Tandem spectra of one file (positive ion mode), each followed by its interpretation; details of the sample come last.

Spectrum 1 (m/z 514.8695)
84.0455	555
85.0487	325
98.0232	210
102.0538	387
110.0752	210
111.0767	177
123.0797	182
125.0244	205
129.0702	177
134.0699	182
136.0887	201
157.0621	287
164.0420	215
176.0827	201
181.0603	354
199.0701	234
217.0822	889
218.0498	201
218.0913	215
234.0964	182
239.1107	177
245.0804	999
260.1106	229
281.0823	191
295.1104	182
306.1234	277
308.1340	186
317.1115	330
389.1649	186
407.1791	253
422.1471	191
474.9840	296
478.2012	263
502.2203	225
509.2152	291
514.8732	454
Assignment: Small ions: 129.0702 C10H9+, 98.0232 C4H4NO2+. RT 2.0 min.

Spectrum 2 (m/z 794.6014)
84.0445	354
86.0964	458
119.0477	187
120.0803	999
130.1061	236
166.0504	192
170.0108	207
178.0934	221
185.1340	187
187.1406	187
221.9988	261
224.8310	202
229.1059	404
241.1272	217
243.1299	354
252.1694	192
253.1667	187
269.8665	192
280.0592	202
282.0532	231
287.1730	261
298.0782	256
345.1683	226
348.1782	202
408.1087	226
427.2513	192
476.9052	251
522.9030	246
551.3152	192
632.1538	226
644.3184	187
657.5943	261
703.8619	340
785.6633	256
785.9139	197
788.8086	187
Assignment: Small ions: 120.0803 C8H10N+, 86.0964 C5H12N+, 84.0445 C4H6NO+. RT 4.9 min.

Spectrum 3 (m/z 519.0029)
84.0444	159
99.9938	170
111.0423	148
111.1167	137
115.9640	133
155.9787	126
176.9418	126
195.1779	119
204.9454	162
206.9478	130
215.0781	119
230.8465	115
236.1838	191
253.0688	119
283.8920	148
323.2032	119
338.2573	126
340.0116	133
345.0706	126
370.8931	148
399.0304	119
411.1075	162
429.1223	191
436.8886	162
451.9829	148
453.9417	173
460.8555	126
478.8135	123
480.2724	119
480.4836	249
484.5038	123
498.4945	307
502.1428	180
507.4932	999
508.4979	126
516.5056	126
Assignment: Small ions: 111.1167 C8H15+, 84.0444 C4H6NO+. RT 5.0 min.

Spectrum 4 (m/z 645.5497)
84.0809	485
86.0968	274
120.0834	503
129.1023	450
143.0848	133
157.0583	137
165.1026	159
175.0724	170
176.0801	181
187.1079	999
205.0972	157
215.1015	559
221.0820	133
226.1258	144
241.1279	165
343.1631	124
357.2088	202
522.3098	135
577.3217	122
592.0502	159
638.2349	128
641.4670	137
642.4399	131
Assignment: Small ions: 165.1026 C9H13N2O+, 129.1023 C6H13N2O+, 86.0968 C5H12N+, 84.0809 C5H10N+. RT 5.3 min.

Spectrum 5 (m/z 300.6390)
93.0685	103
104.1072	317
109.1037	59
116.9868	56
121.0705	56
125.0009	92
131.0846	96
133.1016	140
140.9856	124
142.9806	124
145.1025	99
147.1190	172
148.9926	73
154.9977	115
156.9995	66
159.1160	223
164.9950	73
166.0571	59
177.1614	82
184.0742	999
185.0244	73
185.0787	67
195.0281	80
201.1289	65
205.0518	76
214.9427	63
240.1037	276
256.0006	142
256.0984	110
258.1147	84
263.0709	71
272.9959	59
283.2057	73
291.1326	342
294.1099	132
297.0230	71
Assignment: Not annotated. RT 7.6 min.

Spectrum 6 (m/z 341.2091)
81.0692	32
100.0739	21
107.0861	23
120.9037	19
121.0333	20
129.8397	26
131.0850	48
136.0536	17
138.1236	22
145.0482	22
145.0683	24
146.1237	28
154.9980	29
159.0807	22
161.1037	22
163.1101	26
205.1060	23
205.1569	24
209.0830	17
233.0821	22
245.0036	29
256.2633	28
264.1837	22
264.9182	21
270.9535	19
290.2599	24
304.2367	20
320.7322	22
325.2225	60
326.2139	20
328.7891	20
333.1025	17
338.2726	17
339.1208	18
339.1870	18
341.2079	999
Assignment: Tentative composition C20H30NaO3+. RT 8.2 min.

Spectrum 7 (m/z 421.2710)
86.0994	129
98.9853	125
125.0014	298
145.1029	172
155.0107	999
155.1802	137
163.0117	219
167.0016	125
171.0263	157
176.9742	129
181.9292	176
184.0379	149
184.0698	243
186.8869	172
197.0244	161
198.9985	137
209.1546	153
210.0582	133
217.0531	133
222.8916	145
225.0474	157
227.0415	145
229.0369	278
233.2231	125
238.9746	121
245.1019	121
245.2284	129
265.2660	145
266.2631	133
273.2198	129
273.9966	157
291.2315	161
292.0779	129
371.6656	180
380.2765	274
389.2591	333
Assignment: Tentative composition C26H38NaO3+. Another ion of the same compound would help confirm this. Much of the strong signal is not assigned to this ion. RT 9.9 min.

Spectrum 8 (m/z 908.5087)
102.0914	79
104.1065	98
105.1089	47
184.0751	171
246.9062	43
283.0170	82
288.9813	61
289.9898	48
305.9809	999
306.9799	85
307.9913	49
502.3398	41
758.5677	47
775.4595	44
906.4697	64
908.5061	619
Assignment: Small ions: 104.1065 C5H14NO+, 102.0914 C5H12NO+. RT 12.9 min.

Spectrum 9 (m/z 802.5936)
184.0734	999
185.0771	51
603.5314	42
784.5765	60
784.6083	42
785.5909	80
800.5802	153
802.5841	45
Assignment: Likely the lipid PC 36:2;O (C44H84NO9P, [M+H]+). A better scan would help confirm this. (p = 0.84). RT 13.4 min.
Annotated peaks: m/z 184.0734 C5H15NO4P+

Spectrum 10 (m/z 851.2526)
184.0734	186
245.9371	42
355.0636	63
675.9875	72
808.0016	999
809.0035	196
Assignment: Reads as siloxane background ion. A better scan would help confirm this. (p = 0.93). RT 13.5 min.

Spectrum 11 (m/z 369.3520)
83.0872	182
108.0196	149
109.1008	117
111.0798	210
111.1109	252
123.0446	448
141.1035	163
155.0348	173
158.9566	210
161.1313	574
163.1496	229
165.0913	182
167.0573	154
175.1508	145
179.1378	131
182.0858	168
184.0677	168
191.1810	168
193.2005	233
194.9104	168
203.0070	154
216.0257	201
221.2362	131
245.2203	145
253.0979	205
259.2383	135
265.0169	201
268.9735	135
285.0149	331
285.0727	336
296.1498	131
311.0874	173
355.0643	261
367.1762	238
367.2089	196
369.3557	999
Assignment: Small ions: 165.0913 C10H13O2+, 123.0446 C7H7O2+, 109.1008 C8H13+, 108.0196 C4H2N3O+. RT 14.3 min.

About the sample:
Organism: Homo sapiens
Acquired on: maXis 4G
Preparation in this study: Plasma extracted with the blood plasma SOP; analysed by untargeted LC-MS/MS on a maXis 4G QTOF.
Clinical group: healthy
Material: blood plasma
Dataset: Nobel twin study blood plasma
MassIVE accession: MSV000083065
